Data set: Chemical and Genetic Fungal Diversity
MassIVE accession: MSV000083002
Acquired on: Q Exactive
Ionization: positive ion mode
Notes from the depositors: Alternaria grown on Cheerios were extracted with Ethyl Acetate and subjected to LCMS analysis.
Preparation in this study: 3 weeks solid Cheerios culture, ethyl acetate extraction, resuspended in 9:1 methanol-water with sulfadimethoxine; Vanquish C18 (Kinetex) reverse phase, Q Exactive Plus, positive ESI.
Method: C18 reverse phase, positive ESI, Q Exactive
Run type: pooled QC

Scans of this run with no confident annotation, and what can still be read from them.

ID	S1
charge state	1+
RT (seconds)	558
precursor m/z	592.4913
55.0544  13% (C4H7+); 57.0701  24% (C4H9+); 67.0542  57% (C5H7+); 69.0699  25% (C5H9+); 71.0855  18% (C5H11+); 79.0541  12% (C6H7+); 81.0697  100% (C6H9+); 83.0854  26% (C6H11+)
93.0698  17% (C7H9+); 95.0853  93% (C7H11+); 97.1010  18% (C7H13+); 107.0851  21% (C8H11+); 109.1010  60% (C8H13+); 119.0852  14% (C9H11+); 121.1008  22% (C9H13+); 123.1165  50% (C9H15+)
133.1008  13% (C10H13+); 135.1163  22% (C10H15+); 137.1322  23% (C10H17+); 161.1322  15% (C12H17+); 261.2205  22% (C18H29O+); 279.2313  67% (C18H31O2+); 286.1440  22%; 309.3013  13%
313.2726  19% (C19H37O3+); 315.1921  35%; 317.2094  14% (C20H29O3+); 335.2181  15%
Interpretation: Likely formula C36H62O5 ([M+NH4]+, ion C36H66NO5+). Confidence 0.86.

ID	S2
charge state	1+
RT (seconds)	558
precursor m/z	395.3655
57.0700  20% (C4H9+); 69.0698  47% (C5H9+); 71.0854  15% (C5H11+); 81.0697  42% (C6H9+); 83.0853  24% (C6H11+); 85.1010  12% (C6H13+); 95.0853  26% (C7H11+); 97.1010  14% (C7H13+)
105.0697  13% (C8H9+); 107.0853  17% (C8H11+); 109.1010  20% (C8H13+); 111.1165  11% (C8H15+); 123.1166  12% (C9H15+); 133.1008  28% (C10H13+); 143.0851  15% (C11H11+); 145.1009  41% (C11H13+)
147.1164  22% (C11H15+); 159.1165  40% (C12H15+); 161.1321  12% (C12H17+); 173.1321  18% (C13H17+); 182.1172  71%; 183.1206  46%; 187.1477  16% (C14H19+); 199.1477  12% (C15H19+ (C14H28 lost))
213.1634  24% (C16H21+ (C13H26 lost)); 214.1667  19%; 226.1666  13%; 395.3659  100% (C29H47+ (precursor))
Interpretation: Tentative composition C29H47+. Confidence 0.78.
Chance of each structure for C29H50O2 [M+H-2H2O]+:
CCC(CCC(C)C1CCC2C3CC=C4CC(O)CCC4(C)C3CC(O)C12C)C(C)C 0.06
Ikshusterol, CCC(CCC(C)C1CCC2C3C(O)C=C4CC(O)CCC4(C)C3CCC12C)C(C)C 0.04
something else 0.90

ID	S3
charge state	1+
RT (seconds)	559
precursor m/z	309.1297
55.0545  1% (C4H7+); 57.0701  2% (C4H9+); 59.0493  2% (C3H7O+); 67.0541  1% (C5H7+); 69.0698  3% (C5H9+); 71.0855  1% (C5H11+); 81.0697  3% (C6H9+); 83.0854  2% (C6H11+)
93.0696  1% (C7H9+); 95.0853  3% (C7H11+); 97.1012  2% (C7H13+); 98.0599  1%; 99.0802  1% (C6H11O+); 107.0849  1% (C8H11+); 109.1010  2% (C8H13+); 119.0853  1% (C9H11+ (C5H11NaO6 lost))
121.1009  2% (C9H13+ (C5H9NaO6 lost)); 123.1166  1% (C9H15+ (C5H7NaO6 lost)); 133.1009  1% (C10H13+ (C4H9NaO6 lost)); 135.1162  1% (C10H15+ (C4H7NaO6 lost)); 136.0614  1%; 147.1165  1% (C11H15+ (C3H7NaO6 lost)); 193.1222  1% (C12H17O2+ (C2H5NaO4 lost)); 225.1271  1%
245.2263  2%; 263.2365  2%; 291.1945  2%; 309.1299  100% (C14H22NaO6+ (precursor))
Interpretation: Likely formula C14H22O6 ([M+Na]+, ion C14H22NaO6+). Confidence 0.73.

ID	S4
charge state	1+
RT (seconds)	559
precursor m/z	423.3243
55.0544  13% (C4H7+); 57.0700  21% (C4H9+); 67.0542  13% (C5H7+); 69.0698  88% (C5H9+); 81.0697  75% (C6H9+); 83.0853  37% (C6H11+); 85.0646  63% (C5H9O+); 93.0698  23% (C7H9+)
95.0854  50% (C7H11+); 107.0853  32% (C8H11+); 109.1010  33% (C8H13+); 119.0854  14% (C9H11+); 121.1008  22% (C9H13+); 123.1167  27% (C9H15+); 135.1165  17% (C10H15+); 145.1008  13% (C11H13+)
147.1166  16% (C11H15+); 149.1318  16% (C11H17+); 163.1479  15% (C12H19+); 165.0906  75% (C10H13O2+); 173.0956  33% (C12H13O+); 205.1217  17% (C13H17O2+); 220.1693  46%; 265.1580  14% (C19H21O+ (C10H22O lost))
298.1920  13% (C20H26O2+•); 391.2983  20% (C28H39O+ (CH4O lost)); 406.3093  21%; 423.3236  100% (C29H43O2+ (precursor))
Interpretation: Tentative composition C29H43O2+. Likely class: Prenol lipids. Confidence 0.81.
Chance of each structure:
CC(C)=CCCC(C)=CC=CC(C)=CCCC1(C)CCc2c(C)c(O)c(C)c(C)c2O1 as [M+H]+ 0.13
Vatiquinone, CC(C)=CCCC(C)=CCCC(C)=CCCC(C)(O)CCC1=C(C)C(=O)C(C)=C(C)C1=O as [M+H-H2O]+ 0.07
something else 0.80

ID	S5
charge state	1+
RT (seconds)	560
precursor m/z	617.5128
55.0544  9% (C4H7+); 57.0700  7% (C4H9+); 67.0542  26% (C5H7+); 69.0698  18% (C5H9+); 79.0541  7% (C6H7+); 81.0697  38% (C6H9+); 83.0853  18% (C6H11+); 93.0697  14% (C7H9+)
95.0853  37% (C7H11+); 97.1010  13% (C7H13+); 105.0696  7% (C8H9+); 107.0853  13% (C8H11+); 109.1010  22% (C8H13+); 119.0853  9% (C9H11+); 121.1009  18% (C9H13+); 123.1165  13% (C9H15+)
133.1009  10% (C10H13+); 135.1165  15% (C10H15+); 137.1323  8% (C10H17+); 149.1322  10% (C11H17+); 163.1478  7% (C12H19+); 177.0540  8% (C10H9O3+); 261.2206  9% (C18H29O+); 337.2747  9%
339.2512  11% (C20H35O4+); 339.2906  12%; 599.5023  15% (C39H67O4+ (H2O lost)); 617.5142  100% (C39H69O5+ (precursor))
Interpretation: Tentative composition C39H69O5+. Confidence 0.70.

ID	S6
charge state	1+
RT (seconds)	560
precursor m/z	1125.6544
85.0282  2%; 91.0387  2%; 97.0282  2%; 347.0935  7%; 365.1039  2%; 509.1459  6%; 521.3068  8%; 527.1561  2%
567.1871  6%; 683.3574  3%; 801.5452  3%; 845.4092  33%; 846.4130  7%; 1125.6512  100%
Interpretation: Fragments with one fitting formula: 97.0282 C5H5O2+, 91.0387 C3H7O3+, 85.0282 C4H5O2+.

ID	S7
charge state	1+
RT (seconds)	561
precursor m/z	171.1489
72.0443  33% (C3H6NO+ (C6H13N lost)); 83.0853  8% (C6H11+ (C3H8N2O lost)); 89.0707  63% (C3H9N2O+ (C6H10 lost)); 100.1119  4% (C6H14N+ (C3H5NO lost)); 130.0496  4%; 171.1487  100% (C9H19N2O+ (precursor))
Interpretation: Tentatively 3-Cyclohexyl-1,1-dimethylurea, CN(C)C(=O)NC1CCCCC1 (C9H18N2O, [M+H]+). Confidence 0.65.
Chance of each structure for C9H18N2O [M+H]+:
3-Cyclohexyl-1,1-dimethylurea, CN(C)C(=O)NC1CCCCC1 0.65
something else 0.35

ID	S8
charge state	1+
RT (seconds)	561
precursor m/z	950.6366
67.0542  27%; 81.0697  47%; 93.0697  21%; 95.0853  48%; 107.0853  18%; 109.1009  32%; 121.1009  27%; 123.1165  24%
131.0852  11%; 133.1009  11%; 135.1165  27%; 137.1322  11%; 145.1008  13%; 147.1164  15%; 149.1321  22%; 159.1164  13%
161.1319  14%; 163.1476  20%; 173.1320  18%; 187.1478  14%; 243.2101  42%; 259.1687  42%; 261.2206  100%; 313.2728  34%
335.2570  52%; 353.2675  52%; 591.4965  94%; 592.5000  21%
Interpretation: Fragments with one fitting formula: 173.1320 C13H17+, 163.1476 C12H19+, 161.1319 C12H17+, 159.1164 C12H15+, 149.1321 C11H17+, 147.1164 C11H15+, 145.1008 C11H13+, 137.1322 C10H17+, 135.1165 C10H15+, 133.1009 C10H13+, 131.0852 C10H11+, 123.1165 C9H15+, 121.1009 C9H13+, 109.1009 C8H13+, 107.0853 C8H11+, 95.0853 C7H11+, 93.0697 C7H9+, 81.0697 C6H9+, 67.0542 C5H7+.

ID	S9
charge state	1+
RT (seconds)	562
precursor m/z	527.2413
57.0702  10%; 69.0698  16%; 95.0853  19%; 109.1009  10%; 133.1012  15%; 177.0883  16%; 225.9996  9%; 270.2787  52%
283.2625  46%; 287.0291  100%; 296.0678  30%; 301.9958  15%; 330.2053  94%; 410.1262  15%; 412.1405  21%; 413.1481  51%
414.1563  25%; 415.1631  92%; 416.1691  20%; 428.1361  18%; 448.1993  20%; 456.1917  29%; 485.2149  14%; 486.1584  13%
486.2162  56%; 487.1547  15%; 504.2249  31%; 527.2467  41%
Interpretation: Fragments with one fitting formula: 133.1012 C10H13+, 109.1009 C8H13+, 95.0853 C7H11+, 69.0698 C5H9+, 57.0702 C4H9+. Candidate ion formulas, none certain: C25H39N2O8S+ (80% of fragment height).

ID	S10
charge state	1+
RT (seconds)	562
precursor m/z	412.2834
95.0853  4% (C7H11+); 97.0645  4% (C6H9O+); 109.1009  4% (C8H13+); 119.0852  4% (C9H11+); 143.0851  9% (C11H11+); 170.1170  18% (C9H16NO2+); 182.1171  72% (C10H16NO2+); 183.1202  5%
196.0962  11% (C10H14NO3+); 196.1328  8% (C11H18NO2+); 201.1632  5% (C15H21+); 213.1632  14% (C16H21+ (C10H17NO3 lost)); 214.1067  100%; 215.1102  6%; 217.1943  8% (C16H25+ (C10H13NO3 lost)); 224.1637  7% (C13H22NO2+ (C13H16O lost))
225.1632  11% (C17H21+ (C9H17NO3 lost)); 231.1736  9% (C16H23O+ (C10H15NO2 lost)); 384.2887  9% (C25H38NO2+ (CO lost)); 394.2727  26% (C26H36NO2+ (H2O lost)); 395.2761  5%; 412.2831  57% (C26H38NO3+ (precursor))
Interpretation: The ion is C26H38NO3+. Likely class: Prenol lipids. Confidence 0.99.

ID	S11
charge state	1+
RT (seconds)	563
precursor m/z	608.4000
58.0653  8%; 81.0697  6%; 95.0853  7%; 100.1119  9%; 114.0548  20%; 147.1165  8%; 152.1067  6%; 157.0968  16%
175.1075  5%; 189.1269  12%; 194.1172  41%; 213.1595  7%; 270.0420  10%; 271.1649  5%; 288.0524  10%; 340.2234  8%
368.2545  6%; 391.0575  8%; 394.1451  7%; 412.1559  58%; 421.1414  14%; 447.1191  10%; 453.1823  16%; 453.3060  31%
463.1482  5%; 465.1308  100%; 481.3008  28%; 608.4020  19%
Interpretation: Likely formula C31H53N5O7 ([M+H]+, ion C31H54N5O7+).

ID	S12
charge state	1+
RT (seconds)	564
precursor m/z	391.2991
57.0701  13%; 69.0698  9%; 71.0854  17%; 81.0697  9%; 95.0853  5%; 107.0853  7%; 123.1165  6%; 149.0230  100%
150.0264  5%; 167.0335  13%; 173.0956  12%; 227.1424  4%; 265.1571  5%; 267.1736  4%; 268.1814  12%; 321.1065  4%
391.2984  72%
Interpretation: Tentative composition C28H39O+. Another ion of the same compound would help confirm this.

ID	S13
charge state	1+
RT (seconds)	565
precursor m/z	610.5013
67.0542  18% (C5H7+); 69.0698  10% (C5H9+); 81.0697  28% (C6H9+); 83.0853  9% (C6H11+); 93.0697  14% (C7H9+); 95.0853  28% (C7H11+); 107.0853  14% (C8H11+); 109.1010  24% (C8H13+)
121.1009  17% (C9H13+); 123.1166  10% (C9H15+); 135.1165  12% (C10H15+); 147.1164  17% (C11H15+); 149.1323  12% (C11H17+); 173.1167  26% (C9H17O3+); 189.1269  11% (C13H17O+); 261.2206  25% (C18H29O+)
270.0417  12%; 279.2309  16% (C18H31O2+); 288.0522  10%; 412.1552  26%; 413.1588  62%; 422.1430  16%; 454.1849  18%; 465.1301  49%
466.1334  100%; 467.1353  12%; 539.4441  11% (C36H59O3+ (H9NO3 lost)); 557.4540  24% (C36H61O4+ (2 H2O + NH3 lost))
Interpretation: Likely formula C36H64O6 ([M+NH4]+, ion C36H68NO6+). A better scan would help confirm this. Confidence 0.90.

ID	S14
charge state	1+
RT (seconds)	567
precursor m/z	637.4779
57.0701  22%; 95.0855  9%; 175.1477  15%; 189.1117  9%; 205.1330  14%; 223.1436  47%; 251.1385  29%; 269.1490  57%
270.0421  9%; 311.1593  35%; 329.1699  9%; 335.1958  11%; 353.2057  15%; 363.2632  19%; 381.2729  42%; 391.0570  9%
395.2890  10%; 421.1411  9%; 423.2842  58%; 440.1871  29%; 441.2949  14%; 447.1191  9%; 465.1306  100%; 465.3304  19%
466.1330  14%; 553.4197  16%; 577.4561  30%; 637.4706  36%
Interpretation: Tentative composition C39H66NaO5+. Another ion of the same compound would help confirm this.

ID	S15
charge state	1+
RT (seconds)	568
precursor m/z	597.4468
57.0700  2% (C4H9+); 67.0542  3% (C5H7+); 69.0698  2% (C5H9+); 71.0854  2% (C5H11+); 79.0541  1% (C6H7+); 81.0697  4% (C6H9+); 83.0853  2% (C6H11+); 85.1008  1% (C6H13+)
89.0595  4%; 93.0696  2% (C7H9+); 95.0854  3% (C7H11+); 97.1009  1% (C7H13+); 107.0854  2% (C8H11+); 109.1010  2% (C8H13+); 121.1010  2% (C9H13+); 133.0856  2%
135.1165  2% (C10H15+); 149.1323  1% (C11H17+); 195.0993  6% (C9H16NaO3+); 299.1974  9% (C18H28NaO2+); 301.2129  7% (C18H30NaO2+); 303.2281  2% (C18H32NaO2+); 317.2077  19% (C18H30NaO3+); 318.2109  8%
319.2232  28% (C18H32NaO3+); 320.2264  2%; 579.4345  6%; 597.4455  100% (C36H62NaO5+ (precursor))
Interpretation: Likely formula C36H62O5 ([M+Na]+, ion C36H62NaO5+). Confidence 0.80.

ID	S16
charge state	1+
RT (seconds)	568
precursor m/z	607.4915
58.0653  12%; 67.0542  57% (C5H7+); 69.0698  17% (C5H9+); 81.0697  95% (C6H9+); 83.0853  17% (C6H11+); 93.0697  12% (C7H9+); 95.0853  90% (C7H11+); 97.1010  11% (C7H13+)
100.1118  11%; 107.0853  13% (C8H11+); 109.1010  58% (C8H13+); 114.0548  33%; 121.1009  16% (C9H13+); 123.1166  42% (C9H15+); 135.1166  11% (C10H15+); 137.1322  21% (C10H17+)
147.1167  13% (C11H15+); 157.0968  23%; 194.1172  61%; 213.1599  10%; 261.2206  10% (C18H29O+); 271.1651  10%; 279.2313  100% (C18H31O2+); 311.2577  18% (C19H35O3+)
410.1611  13%; 453.3061  50%; 463.1354  26%; 481.3006  49%
Interpretation: Tentative composition C37H67O6+.

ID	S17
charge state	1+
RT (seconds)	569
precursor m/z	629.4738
55.0545  6% (C4H7+); 67.0542  17% (C5H7+); 69.0698  11% (C5H9+); 79.0540  4% (C6H7+); 81.0697  22% (C6H9+); 83.0853  11% (C6H11+); 93.0696  7% (C7H9+); 95.0853  21% (C7H11+)
97.1009  5% (C7H13+); 107.0854  7% (C8H11+); 109.0646  15% (C7H9O+); 109.1010  13% (C8H13+); 119.0854  5% (C9H11+); 121.1010  6% (C9H13+); 123.1165  6% (C9H15+); 133.1007  4% (C10H13+)
137.0594  20% (C8H9O2+); 147.1164  5% (C11H15+); 165.1271  8% (C11H17O+); 275.2003  5% (C18H27O2+); 337.2727  100% (C21H37O3+); 338.2764  14%; 349.2360  5% (C21H33O4+); 351.2495  32% (C19H36NaO4+)
611.4644  4% (C37H64NaO5+ (H2O lost)); 629.4734  67% (C37H66NaO6+ (precursor))
Interpretation: Tentative composition C37H66NaO6+.

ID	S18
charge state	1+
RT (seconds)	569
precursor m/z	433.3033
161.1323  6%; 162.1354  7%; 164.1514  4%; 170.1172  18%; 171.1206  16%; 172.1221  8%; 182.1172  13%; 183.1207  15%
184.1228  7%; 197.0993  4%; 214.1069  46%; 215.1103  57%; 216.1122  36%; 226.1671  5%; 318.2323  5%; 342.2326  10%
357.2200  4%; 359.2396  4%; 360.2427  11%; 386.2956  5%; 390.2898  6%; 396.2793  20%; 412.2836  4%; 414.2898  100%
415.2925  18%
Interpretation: Fragments with one fitting formula: 170.1172 C9H16NO2+, 161.1323 C12H17+.

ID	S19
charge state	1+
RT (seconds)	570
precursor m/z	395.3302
57.0701  13% (C4H9+); 69.0698  54% (C5H9+); 81.0697  7% (C6H9+); 83.0853  17% (C6H11+); 95.0853  7% (C7H11+); 109.1010  4% (C8H13+); 125.1323  8% (C9H17+); 143.0852  17% (C11H11+)
144.0885  4%; 155.0852  4% (C12H11+); 157.1006  6% (C12H13+); 170.1173  12%; 171.1172  6% (C13H15+); 182.1172  100%; 183.1205  23%; 185.1321  5% (C14H17+)
196.1332  6%; 199.1476  9% (C15H19+ (C13H24O lost)); 211.1477  6% (C16H19+ (C12H24O lost)); 213.1633  26% (C16H21+ (C12H22O lost)); 214.1667  10%; 225.1633  19% (C17H21+ (C11H22O lost)); 226.1666  8%; 251.1789  7% (C19H23+ (C9H20O lost))
253.1945  4% (C19H25+ (C9H18O lost)); 311.2359  5% (C22H31O+ (C6H12 lost)); 377.3191  7% (C28H41+ (H2O lost)); 395.3297  16% (C28H43O+ (precursor))
Interpretation: The ion is C28H43O+. Confidence 0.99.
Chance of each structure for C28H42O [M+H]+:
CC(C)C(C)C=CC(C)C1CC=C2C3=C(CCC21C)C1(C)CCC(O)CC1=CC3 0.31
something else 0.69
